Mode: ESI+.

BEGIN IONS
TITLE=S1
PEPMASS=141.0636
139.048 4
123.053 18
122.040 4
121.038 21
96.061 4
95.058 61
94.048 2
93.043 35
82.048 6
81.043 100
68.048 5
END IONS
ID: Losses from the precursor: H2O to 123.053, CH2O2 to 95.058, C2H4O2 to 81.043. Formula candidates: C4H10N2NaO2+ 0.14. It comes off at 17 s.

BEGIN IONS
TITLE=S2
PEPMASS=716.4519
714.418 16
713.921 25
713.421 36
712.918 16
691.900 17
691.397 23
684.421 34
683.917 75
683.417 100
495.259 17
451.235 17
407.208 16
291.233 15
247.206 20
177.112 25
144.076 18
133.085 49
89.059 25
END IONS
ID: By mass alone: 89.059 C4H9O2+. Possible markers: 89.059 (polyethylene glycol unit). It comes off at 386 s.

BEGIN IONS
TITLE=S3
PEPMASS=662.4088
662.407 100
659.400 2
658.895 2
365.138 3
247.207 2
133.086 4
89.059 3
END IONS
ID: Ion formula probably C30H66NO10P2+. This ion alone may not settle the call. Confidence 0.51. It comes off at 388 s.
Peak formulas, by exact mass: 89.059 = C4H9O2+ | 133.086 = C6H13O3+ | 247.207 = C17H27O+

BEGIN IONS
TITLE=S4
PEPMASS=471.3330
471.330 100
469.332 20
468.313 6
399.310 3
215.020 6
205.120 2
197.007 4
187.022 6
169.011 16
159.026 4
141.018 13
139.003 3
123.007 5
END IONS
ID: Ion formula probably C26H47O7+. Confidence 0.51. It comes off at 432 s.
Peak formulas, by exact mass: 141.018 = C6H5O4+ | 169.011 = C7H5O5+ | 187.022 = C7H7O6+ | 399.310 = C23H43O5+ (loss of C3H4O2) | 471.330 = precursor

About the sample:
Organism or sample type: Homo sapiens
Acquired on: maXis
Preparation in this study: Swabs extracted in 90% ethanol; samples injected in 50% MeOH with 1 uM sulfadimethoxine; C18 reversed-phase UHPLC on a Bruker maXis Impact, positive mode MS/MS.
Sample metadata: clinical group: pregnant; material: rectal swab; method: C18 RP-UHPLC, positive, Bruker maXis Impact; treatment: before probiotic supplement
Data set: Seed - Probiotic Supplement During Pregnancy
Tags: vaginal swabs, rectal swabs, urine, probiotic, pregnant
